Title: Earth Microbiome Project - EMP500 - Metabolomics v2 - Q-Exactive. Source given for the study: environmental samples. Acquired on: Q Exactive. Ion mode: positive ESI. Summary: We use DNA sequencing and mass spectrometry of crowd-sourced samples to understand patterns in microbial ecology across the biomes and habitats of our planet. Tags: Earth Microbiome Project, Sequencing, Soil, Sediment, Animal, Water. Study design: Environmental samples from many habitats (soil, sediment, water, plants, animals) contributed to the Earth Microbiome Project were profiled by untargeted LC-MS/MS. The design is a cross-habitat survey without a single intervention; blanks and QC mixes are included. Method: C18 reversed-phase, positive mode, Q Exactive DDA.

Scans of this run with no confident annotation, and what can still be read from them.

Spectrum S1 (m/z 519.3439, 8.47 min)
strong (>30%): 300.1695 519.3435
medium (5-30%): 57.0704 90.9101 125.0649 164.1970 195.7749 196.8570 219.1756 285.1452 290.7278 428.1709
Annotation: [2M+Na]+ of C16H24O2; best candidate, uncertain: 3',5'-Bis(tert-butyl)-4'-hydroxyacetophenone, CC(=O)c1cc(C(C)(C)C)c(O)c(C(C)(C)C)c1. Another ion of the same compound would help confirm this.
Peaks: 57.0704: C4H9+; 285.1452: C16H22NaO3+; 300.1695: C17H25NaO3+•; 519.3435: C32H48NaO4+ (precursor)

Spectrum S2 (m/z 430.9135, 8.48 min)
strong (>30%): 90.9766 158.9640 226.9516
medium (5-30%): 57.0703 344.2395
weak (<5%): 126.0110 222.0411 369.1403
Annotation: Likely salt cluster ion: C6H6O12Na7+.

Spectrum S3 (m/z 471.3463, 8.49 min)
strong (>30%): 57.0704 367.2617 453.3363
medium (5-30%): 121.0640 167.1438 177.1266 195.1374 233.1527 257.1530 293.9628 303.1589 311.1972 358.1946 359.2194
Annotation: Ion C30H47O4+, likely [M+H]+ of C30H46O4; structure open.
Peaks: 57.0704: C4H9+; 121.0640: C8H9O+; 167.1438: C11H19O+; 177.1266: C12H17O+; 195.1374: C12H19O2+; 233.1527: C15H21O2+; 257.1530: C17H21O2+; 303.1589: C18H23O4+; 453.3363: C30H45O3+

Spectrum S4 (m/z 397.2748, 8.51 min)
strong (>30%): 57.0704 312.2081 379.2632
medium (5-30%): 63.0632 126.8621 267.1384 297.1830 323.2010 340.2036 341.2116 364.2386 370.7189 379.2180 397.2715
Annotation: Mass differences fit H2O to 379.2632, C4H8 to 341.2116. Small ions: 57.0704 C4H9+.

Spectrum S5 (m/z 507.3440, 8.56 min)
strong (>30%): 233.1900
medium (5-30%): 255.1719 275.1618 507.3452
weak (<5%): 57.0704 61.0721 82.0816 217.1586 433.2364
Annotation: Ion formula probably C31H48NaO4+. Another ion of the same compound would help confirm this.
Peaks: 233.1900: C16H25O+; 255.1719: C16H24NaO+; 275.1618: C15H24NaO3+; 507.3452: C31H48NaO4+ (precursor)

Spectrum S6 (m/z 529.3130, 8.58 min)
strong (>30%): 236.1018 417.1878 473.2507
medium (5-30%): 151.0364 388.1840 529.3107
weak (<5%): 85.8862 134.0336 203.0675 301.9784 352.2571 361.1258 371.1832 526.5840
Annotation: Mass differences fit C4H8 to 473.2507.

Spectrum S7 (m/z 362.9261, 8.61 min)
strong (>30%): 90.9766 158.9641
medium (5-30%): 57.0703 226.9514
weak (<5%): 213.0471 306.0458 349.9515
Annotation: Likely salt cluster ion: C5H5O10Na6+.

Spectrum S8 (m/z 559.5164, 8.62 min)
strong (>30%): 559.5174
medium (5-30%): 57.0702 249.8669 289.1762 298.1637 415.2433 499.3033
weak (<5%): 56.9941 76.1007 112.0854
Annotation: Composition C34H68N2NaO2+; not identified further. Another ion of the same compound would help confirm this.

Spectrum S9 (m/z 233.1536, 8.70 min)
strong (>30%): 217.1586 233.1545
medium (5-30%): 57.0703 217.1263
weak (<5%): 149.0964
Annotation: Composition C15H21O2+; not identified further.

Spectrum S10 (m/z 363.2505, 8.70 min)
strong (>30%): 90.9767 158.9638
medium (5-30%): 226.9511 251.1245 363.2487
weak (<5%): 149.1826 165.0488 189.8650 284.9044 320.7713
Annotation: Composition C20H36NaO4+; not identified further. Much of the strong signal is not assigned to this ion.

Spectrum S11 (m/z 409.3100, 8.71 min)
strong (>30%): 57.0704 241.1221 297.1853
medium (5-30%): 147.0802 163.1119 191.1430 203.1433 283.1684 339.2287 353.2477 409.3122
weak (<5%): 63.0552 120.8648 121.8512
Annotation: Ion C28H41O2+, likely [M+H]+ of C28H40O2; structure open.
Peaks: 57.0704: C4H9+; 147.0802: C10H11O+; 163.1119: C11H15O+; 191.1430: C13H19O+; 203.1433: C14H19O+; 241.1221: C16H17O2+; 283.1684: C19H23O2+; 297.1853: C20H25O2+; 353.2477: C24H33O2+; 409.3122: C28H41O2+ (precursor)
Structure candidates for C28H40O2 [M+H]+, most likely first: CC(C)(C)C1=CC(=C2C=C(C(C)(C)C)C(=O)C(C(C)(C)C)=C2)C=C(C(C)(C)C)C1=O 20%; CC(C)(C)C1=CC(=C2C=C(C(C)(C)C)C(=O)C(C(C)(C)C)=C2)C(=O)C(C(C)(C)C)=C1 5%; CC(C)(C)C1=CC(=C2C=C(C(C)(C)C)C=C(C(C)(C)C)C2=O)C(=O)C(C(C)(C)C)=C1 3%; something else 72%

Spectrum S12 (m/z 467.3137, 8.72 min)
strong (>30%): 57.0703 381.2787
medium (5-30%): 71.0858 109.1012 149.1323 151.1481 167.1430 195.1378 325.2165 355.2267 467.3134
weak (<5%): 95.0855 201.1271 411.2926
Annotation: Small ions: 167.1430 C11H19O+, 151.1481 C11H19+, 149.1323 C11H17+, 109.1012 C8H13+, 71.0858 C5H11+, 57.0703 C4H9+.

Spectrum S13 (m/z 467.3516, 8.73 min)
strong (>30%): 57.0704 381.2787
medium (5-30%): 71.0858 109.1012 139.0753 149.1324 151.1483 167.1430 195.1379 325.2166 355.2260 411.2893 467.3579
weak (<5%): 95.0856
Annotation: Ion formula probably C31H47O3+.
Peaks: 57.0704: C4H9+; 71.0858: C5H11+; 95.0856: C7H11+; 109.1012: C8H13+; 139.0753: C8H11O2+; 149.1324: C11H17+; 151.1483: C11H19+; 167.1430: C11H19O+; 195.1379: C12H19O2+; 325.2166: C22H29O2+; 355.2260: C23H31O3+; 381.2787: C26H37O2+; 411.2893: C27H39O3+

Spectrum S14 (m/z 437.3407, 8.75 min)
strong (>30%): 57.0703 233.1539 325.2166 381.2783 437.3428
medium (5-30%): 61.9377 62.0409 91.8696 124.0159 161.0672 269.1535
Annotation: Ion formula probably C30H45O2+.
Peaks: 57.0703: C4H9+; 233.1539: C15H21O2+; 269.1535: C18H21O2+; 325.2166: C22H29O2+; 381.2783: C26H37O2+; 437.3428: C30H45O2+ (precursor)
Structure candidates for C30H44O2 [M+H]+, most likely first: CC(C)(C)c1cc(C=Cc2cc(C(C)(C)C)c(O)c(C(C)(C)C)c2)cc(C(C)(C)C)c1O 31%; COc1c(C(C)(C)C)cc(C=C2C=C(C(C)(C)C)C(=O)C(C(C)(C)C)=C2)cc1C(C)(C)C 7%; something else 62%

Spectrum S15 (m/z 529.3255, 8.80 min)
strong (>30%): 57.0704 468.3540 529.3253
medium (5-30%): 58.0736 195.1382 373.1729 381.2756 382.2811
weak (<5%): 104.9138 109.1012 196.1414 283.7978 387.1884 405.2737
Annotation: Small ions: 109.1012 C8H13+.

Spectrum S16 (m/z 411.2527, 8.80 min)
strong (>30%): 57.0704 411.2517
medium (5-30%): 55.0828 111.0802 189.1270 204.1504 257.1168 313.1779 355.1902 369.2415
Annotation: Ion C26H35O4+, likely [M+H]+ of C26H34O4; structure open.
Peaks: 57.0704: C4H9+; 111.0802: C7H11O+; 189.1270: C13H17O+; 204.1504: C14H20O+•; 257.1168: C16H17O3+; 355.1902: C22H27O4+; 369.2415: C24H33O3+; 411.2517: C26H35O4+ (precursor)

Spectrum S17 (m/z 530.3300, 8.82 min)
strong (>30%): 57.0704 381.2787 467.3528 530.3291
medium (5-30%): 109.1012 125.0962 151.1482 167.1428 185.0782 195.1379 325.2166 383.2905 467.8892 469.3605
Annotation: Small ions: 167.1428 C11H19O+, 151.1482 C11H19+, 125.0962 C8H13O+, 109.1012 C8H13+.

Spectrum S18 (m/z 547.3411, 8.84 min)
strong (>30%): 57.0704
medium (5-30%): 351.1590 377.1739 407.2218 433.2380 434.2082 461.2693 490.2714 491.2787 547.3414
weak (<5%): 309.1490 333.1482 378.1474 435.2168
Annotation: Formula candidates: C35H47O5+ 0.73. If C35H47O5+: peaks explained: 491.2787 C31H39O5+, 461.2693 C30H37O4+, 435.2168 C27H31O5+, 433.2380 C28H33O4+, 407.2218 C26H31O4+, 377.1739 C24H25O4+, 351.1590 C22H23O4+, 57.0704 C4H9+.

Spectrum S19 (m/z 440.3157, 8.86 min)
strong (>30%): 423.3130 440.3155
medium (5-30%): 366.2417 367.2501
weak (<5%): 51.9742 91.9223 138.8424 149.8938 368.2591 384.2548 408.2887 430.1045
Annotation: Ion C28H42NO3+, likely [M+H]+ of C28H41NO3; structure open.
Peaks: 366.2417: C24H32NO2+; 368.2591: C24H34NO2+; 423.3130: C28H41NO2+•; 440.3155: C28H42NO3+ (precursor)

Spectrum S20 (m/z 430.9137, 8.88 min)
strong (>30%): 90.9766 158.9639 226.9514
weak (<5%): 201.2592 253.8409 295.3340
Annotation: Likely salt cluster ion: C6H6O12Na7+.

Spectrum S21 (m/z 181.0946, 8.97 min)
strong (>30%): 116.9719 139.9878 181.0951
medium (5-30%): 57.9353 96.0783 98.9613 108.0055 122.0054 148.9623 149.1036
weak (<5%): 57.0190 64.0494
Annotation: Ion formula probably C7H14N2NaO2+.

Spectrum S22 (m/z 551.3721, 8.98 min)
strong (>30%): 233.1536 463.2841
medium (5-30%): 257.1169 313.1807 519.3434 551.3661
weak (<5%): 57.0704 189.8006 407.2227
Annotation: Ion C35H51O5+, likely [M+H]+ of C35H50O5; structure open.
Peaks: 57.0704: C4H9+; 233.1536: C15H21O2+; 257.1169: C16H17O3+; 313.1807: C20H25O3+; 407.2227: C26H31O4+; 463.2841: C30H39O4+

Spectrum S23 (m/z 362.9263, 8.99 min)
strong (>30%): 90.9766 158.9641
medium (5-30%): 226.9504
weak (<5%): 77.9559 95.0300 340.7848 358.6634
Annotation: Likely salt cluster ion: C5H5O10Na6+.

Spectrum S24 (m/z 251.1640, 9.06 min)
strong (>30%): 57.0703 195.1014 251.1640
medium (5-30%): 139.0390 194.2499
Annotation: [M+H]+ of C15H22O3; a weak lead is 3,5-Di-Tert-Butyl-4-Hydroxybenzoic Acid, CC(C)(C)c1cc(C(=O)O)cc(C(C)(C)C)c1O or something close to it. Class: Benzene and substituted derivatives.
Peaks: 57.0703: C4H9+; 139.0390: C7H7O3+; 195.1014: C11H15O3+; 251.1640: C15H23O3+ (precursor)
Structure candidates for C15H22O3 [M+H]+, most likely first: 3,5-Di-Tert-Butyl-4-Hydroxybenzoic Acid, CC(C)(C)c1cc(C(=O)O)cc(C(C)(C)C)c1O 27%; something else 73%

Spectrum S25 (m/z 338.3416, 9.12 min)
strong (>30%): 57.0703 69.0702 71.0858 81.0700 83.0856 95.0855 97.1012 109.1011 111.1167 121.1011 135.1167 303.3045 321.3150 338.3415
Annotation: Ion C22H44NO+, likely [M+H]+ of C22H43NO; structure open. Class: Fatty Acyls.
Peaks: 57.0703: C4H9+; 69.0702: C5H9+; 71.0858: C5H11+; 81.0700: C6H9+; 83.0856: C6H11+; 95.0855: C7H11+; 97.1012: C7H13+; 109.1011: C8H13+; 111.1167: C8H15+; 121.1011: C9H13+; 135.1167: C10H15+; 303.3045: C22H39+; 321.3150: C22H41O+; 338.3415: C22H44NO+ (precursor)

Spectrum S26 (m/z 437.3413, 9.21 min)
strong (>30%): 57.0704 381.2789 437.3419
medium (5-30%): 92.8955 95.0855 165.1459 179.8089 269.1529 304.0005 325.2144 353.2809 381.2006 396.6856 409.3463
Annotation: [M+H]+ of C30H44O2; best candidate, uncertain: COc1c(C(C)(C)C)cc(C=C2C=C(C(C)(C)C)C(=O)C(C(C)(C)C)=C2)cc1C(C)(C)C.
Peaks: 57.0704: C4H9+; 95.0855: C7H11+; 269.1529: C18H21O2+; 381.2789: C26H37O2+; 409.3463: C29H45O+; 437.3419: C30H45O2+ (precursor)
Structure candidates for C30H44O2 [M+H]+, most likely first: COc1c(C(C)(C)C)cc(C=C2C=C(C(C)(C)C)C(=O)C(C(C)(C)C)=C2)cc1C(C)(C)C 58%; CC(C)(C)c1cc(C=Cc2cc(C(C)(C)C)c(O)c(C(C)(C)C)c2)cc(C(C)(C)C)c1O 15%; something else 27%

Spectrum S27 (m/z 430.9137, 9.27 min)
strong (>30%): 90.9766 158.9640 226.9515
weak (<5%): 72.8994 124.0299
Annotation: Likely salt cluster ion: C6H6O12Na7+.

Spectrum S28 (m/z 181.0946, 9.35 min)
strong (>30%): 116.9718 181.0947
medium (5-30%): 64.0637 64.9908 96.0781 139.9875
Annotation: Ion formula probably C7H14N2NaO2+.

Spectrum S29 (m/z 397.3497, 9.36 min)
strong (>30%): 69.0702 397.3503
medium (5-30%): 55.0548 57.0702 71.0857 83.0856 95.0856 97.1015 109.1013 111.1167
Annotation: Formula candidates: C25H49OS+ 0.53. If C25H49OS+: peaks explained: 111.1167 C8H15+, 109.1013 C8H13+, 97.1015 C7H13+, 95.0856 C7H11+, 83.0856 C6H11+, 71.0857 C5H11+, 69.0702 C5H9+, 57.0702 C4H9+, 55.0548 C4H7+.
